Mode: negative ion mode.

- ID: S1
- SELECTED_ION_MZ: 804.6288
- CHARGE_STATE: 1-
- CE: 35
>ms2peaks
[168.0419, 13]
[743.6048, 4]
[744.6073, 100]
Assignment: [M+HCOO]- of SM 38:1;O2, C43H87N2O6P. The selected precursor is its M+1 isotope peak. Confidence 0.90. Retention 495 s.

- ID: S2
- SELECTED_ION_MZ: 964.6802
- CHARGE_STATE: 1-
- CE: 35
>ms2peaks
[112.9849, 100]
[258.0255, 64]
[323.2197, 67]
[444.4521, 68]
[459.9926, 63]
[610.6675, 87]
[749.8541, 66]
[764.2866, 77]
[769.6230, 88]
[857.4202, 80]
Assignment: Ion formula probably C51H96NO15-. The selected precursor is its M+2 isotope peak. Retention 494 s.

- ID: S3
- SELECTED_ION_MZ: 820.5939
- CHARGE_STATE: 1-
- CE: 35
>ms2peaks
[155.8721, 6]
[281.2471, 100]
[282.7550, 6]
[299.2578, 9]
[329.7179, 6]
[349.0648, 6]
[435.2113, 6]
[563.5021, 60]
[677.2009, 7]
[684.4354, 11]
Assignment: A weak lead: PC 35:1, C43H84NO8P, [M+HCOO]-. The selected precursor is its M+2 isotope peak. Confidence 0.67. Retention 474 s.

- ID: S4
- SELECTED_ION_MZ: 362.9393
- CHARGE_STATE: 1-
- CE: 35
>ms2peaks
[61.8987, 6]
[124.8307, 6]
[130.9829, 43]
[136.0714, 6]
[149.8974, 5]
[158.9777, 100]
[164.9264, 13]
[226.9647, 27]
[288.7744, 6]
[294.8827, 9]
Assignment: Likely inorganic or metal-containing ion. Confidence 0.80. Retention 506 s.

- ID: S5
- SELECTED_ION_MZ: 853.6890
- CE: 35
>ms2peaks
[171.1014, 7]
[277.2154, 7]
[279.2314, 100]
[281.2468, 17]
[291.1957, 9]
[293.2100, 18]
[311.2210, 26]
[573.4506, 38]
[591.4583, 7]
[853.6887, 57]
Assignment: Ion formula probably C54H93O7-. Confidence 0.77. Retention 505 s.
Peak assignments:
171.1014 C9H15O3-
277.2154 C18H29O2-
279.2314 C18H31O2-
281.2468 C18H33O2-
291.1957 C18H27O3-
293.2100 C18H29O3-
311.2210 C18H31O4-
573.4506 C36H61O5-
591.4583 C36H63O6-
853.6887 C54H93O7- precursor

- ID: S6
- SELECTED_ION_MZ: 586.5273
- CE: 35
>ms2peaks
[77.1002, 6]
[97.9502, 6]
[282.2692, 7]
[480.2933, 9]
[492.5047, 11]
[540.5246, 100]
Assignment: Likely inorganic or metal-containing ion. Confidence 0.65. The spectrum may be mixed. Retention 491 s.

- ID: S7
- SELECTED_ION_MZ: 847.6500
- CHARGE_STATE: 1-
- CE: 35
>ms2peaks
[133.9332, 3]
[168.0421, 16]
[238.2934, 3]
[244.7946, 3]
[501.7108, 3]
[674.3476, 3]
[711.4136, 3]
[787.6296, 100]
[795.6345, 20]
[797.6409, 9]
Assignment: Ion formula probably C46H92N2O9P-. This ion alone may not settle the call. Confidence 0.53. Retention 503 s.
Peak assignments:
168.0421 C4H11NO4P-
787.6296 C44H88N2O7P- (loss of C2H4O2)
797.6409 C42H90N2O9P- (loss of C4H2)

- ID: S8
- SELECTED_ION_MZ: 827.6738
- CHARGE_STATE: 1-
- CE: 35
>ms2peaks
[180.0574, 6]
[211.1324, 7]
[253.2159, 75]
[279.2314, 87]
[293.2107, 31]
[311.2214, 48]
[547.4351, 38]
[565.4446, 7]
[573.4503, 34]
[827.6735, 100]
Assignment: Ion formula probably C52H91O7-. Confidence 0.68. Retention 485 s.
Peak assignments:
211.1324 C12H19O3-
253.2159 C16H29O2-
279.2314 C18H31O2-
293.2107 C18H29O3-
311.2214 C18H31O4-
547.4351 C34H59O5-
565.4446 C34H61O6-
573.4503 C36H61O5-
827.6735 C52H91O7- precursor

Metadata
Sample origin: Homo sapiens
Instrument: Obitrap ID-X Tribrid
Sample: method: HILIC, negative ESI, metabolomics; decomposition stage: Skeletonised; material: tibial bone; clinical group: deceased body donor; time: 872 days post-mortem
Title: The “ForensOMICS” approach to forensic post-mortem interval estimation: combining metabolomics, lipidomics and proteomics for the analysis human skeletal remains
